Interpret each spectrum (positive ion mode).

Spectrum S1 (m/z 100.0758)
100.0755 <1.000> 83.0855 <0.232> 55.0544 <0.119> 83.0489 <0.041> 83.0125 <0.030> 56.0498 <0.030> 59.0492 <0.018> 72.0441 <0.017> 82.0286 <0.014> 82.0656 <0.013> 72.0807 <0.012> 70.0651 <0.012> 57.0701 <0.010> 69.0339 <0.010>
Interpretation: Ion formula C5H10NO+; adduct and structure open. Retention 4.5 min.

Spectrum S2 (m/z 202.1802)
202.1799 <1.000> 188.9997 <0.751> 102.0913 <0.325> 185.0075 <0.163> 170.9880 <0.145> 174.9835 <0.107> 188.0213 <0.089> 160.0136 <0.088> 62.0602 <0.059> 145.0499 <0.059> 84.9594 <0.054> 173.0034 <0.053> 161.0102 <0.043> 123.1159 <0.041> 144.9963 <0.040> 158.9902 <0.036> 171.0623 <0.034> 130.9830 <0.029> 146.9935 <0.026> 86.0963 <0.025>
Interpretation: Ion formula C11H24NO2+; adduct and structure open. Retention 4.5 min.

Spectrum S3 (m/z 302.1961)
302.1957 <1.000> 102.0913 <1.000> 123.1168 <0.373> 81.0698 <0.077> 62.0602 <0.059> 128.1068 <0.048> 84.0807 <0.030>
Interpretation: Tentatively CC1(C)CC(OC(=O)CCC(=O)O)CC(C)(C)N1CCO (C15H27NO5, [M+H]+). Confidence 0.66. Retention 4.6 min.
Peak formulas, by exact mass: 302.1957 = C15H28NO5+ precursor | 128.1068 = C7H14NO+ | 123.1168 = C9H15+ | 102.0913 = C5H12NO+ | 81.0698 = C6H9+ | 62.0602 = C2H8NO+
Ranked candidates for C15H27NO5 [M+H]+: CC1(C)CC(OC(=O)CCC(=O)O)CC(C)(C)N1CCO 66% | CC1(C)CC(O)CC(C)(C)N1CCOC(=O)CCC(=O)O 5% | CCON1C(C)(C)CC(OC(=O)CCC(=O)O)CC1(C)C 4% | CC(O)N1C(C)(C)CC(OC(=O)CCC(=O)O)CC1(C)C 3% | not listed 22%

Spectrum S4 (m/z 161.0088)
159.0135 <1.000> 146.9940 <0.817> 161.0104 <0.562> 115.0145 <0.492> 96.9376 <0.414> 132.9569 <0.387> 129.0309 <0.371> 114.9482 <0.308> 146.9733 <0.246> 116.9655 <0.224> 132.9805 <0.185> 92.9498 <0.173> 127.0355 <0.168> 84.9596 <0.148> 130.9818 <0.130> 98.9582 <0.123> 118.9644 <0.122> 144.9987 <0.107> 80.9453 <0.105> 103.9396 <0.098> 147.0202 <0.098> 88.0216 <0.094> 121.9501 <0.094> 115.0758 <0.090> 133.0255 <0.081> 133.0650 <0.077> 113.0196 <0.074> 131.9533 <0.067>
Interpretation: No formula scored well. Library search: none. Retention 4.6 min.

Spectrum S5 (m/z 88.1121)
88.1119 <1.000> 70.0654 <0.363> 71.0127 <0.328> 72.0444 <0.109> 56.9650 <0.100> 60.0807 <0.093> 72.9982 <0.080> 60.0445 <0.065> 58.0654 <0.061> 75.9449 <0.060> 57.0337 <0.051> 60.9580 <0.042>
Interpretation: Ion C5H14N+, likely [M+H]+ of C5H13N; structure open. Retention 4.6 min.

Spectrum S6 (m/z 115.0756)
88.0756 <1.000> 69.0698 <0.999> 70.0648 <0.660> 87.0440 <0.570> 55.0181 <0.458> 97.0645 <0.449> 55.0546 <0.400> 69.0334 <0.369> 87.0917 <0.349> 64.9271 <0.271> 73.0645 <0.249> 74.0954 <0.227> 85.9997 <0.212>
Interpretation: Mass differences fit H2O to 97.0645, C2H4 to 87.0440, CH2O2 to 69.0698, C2H4O2 to 55.0546. No formula scored well. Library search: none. Retention 4.7 min.

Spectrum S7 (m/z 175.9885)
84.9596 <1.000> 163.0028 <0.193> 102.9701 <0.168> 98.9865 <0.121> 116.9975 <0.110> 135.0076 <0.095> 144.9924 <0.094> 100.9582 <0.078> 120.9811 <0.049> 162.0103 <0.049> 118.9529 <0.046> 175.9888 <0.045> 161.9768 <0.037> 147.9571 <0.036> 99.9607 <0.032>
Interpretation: Reads as inorganic or metal-containing ion. Confidence 0.80. Retention 4.7 min.

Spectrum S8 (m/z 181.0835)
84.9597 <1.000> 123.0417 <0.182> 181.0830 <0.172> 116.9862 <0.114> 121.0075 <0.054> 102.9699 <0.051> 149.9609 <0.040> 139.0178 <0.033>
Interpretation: Tentative composition C8H14NaO3+. The call may need more than this one scan. Much of the strong signal is not assigned to this ion. Retention 4.8 min.

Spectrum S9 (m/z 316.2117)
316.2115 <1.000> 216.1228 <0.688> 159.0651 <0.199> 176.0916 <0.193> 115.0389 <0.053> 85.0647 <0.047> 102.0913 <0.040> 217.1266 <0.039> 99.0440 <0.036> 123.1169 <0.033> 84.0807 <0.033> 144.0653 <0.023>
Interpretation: Tentatively COC(=O)CCC(=O)OCCN1C(C)(C)CC(O)CC1(C)C (C16H29NO5, [M+H]+). Confidence 0.66. Retention 4.8 min.
Peak formulas, by exact mass: 316.2115 = C16H30NO5+ precursor | 216.1228 = C10H18NO4+ | 176.0916 = C7H14NO4+ | 159.0651 = C7H11O4+ | 123.1169 = C9H15+ | 115.0389 = C5H7O3+ | 102.0913 = C5H12NO+ | 99.0440 = C5H7O2+ | 85.0647 = C5H9O+ | 84.0807 = C5H10N+
Ranked candidates for C16H29NO5 [M+H]+: COC(=O)CCC(=O)OCCN1C(C)(C)CC(O)CC1(C)C 66% | C=C(CC(=O)OC)OOCCN1C(C)(C)CC(O)CC1(C)C 6% | COC(=O)CCC(=O)OCCN1C(C)(C)CCC(O)C1(C)C 3% | not listed 25%

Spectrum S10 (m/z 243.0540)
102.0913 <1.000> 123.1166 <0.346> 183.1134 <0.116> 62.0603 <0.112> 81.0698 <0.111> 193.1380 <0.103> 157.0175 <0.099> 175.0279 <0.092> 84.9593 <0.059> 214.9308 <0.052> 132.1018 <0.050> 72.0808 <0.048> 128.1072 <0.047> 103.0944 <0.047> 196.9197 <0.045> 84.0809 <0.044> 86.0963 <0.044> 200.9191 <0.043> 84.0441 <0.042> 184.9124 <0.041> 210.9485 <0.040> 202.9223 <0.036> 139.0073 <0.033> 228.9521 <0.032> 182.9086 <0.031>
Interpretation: No formula scored well. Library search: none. Retention 4.8 min.

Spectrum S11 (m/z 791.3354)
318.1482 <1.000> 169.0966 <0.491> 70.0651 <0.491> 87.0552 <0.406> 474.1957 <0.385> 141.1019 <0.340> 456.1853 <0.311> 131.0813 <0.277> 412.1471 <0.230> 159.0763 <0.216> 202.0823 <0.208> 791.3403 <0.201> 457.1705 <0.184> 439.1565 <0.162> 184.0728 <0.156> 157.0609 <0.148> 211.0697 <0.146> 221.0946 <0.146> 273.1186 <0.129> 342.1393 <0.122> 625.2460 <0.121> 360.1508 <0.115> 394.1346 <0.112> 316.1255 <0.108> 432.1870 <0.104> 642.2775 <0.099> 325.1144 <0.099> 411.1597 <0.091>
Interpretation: No formula scored well. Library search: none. Retention 4.8 min.

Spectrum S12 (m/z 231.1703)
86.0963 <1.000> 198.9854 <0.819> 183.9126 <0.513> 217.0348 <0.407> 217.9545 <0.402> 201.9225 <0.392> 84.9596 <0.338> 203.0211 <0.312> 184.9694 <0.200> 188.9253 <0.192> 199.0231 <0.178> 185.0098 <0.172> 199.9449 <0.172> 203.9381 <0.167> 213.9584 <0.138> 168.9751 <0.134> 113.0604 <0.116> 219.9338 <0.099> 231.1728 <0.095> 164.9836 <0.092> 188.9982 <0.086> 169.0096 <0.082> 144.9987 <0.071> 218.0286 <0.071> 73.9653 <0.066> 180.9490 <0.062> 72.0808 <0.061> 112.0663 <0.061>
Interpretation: Tentative composition C11H23N2O3+. Much of the strong signal is not assigned to this ion. Retention 4.8 min.

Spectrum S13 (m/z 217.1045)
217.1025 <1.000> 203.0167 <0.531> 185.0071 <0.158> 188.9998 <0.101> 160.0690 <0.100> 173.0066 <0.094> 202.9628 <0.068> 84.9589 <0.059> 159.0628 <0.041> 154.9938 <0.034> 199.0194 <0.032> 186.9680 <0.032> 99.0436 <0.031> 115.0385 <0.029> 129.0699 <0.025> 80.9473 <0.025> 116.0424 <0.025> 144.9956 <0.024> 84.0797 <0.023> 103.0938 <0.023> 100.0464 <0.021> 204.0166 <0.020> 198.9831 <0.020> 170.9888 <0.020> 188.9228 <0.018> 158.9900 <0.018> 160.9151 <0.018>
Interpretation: No formula scored well. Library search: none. Retention 4.8 min.

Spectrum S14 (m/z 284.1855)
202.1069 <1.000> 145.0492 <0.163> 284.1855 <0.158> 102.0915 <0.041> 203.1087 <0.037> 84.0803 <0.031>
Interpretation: Tentative composition C15H26NO4+. Confidence 0.68. Retention 4.8 min.
Peak formulas, by exact mass: 284.1855 = C15H26NO4+ precursor | 202.1069 = C9H16NO4+ | 145.0492 = C6H9O4+ | 102.0915 = C5H12NO+

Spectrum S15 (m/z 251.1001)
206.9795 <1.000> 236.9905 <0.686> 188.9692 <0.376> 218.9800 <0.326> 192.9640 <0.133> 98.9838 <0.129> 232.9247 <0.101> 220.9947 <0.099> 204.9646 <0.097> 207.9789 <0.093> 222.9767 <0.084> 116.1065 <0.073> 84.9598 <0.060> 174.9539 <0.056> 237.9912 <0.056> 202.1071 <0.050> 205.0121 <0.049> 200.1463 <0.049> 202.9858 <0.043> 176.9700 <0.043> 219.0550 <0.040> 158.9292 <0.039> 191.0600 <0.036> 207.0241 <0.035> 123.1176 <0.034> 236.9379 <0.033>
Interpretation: Ion formula C10H16N2NaO4+; adduct and structure open. This ion alone may not settle the call. Much of the strong signal is not assigned to this ion. Retention 4.8 min.

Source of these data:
Source: Mus musculus
Mass spectrometer: Q Exactive HF
Material: pancreatic islets
Study: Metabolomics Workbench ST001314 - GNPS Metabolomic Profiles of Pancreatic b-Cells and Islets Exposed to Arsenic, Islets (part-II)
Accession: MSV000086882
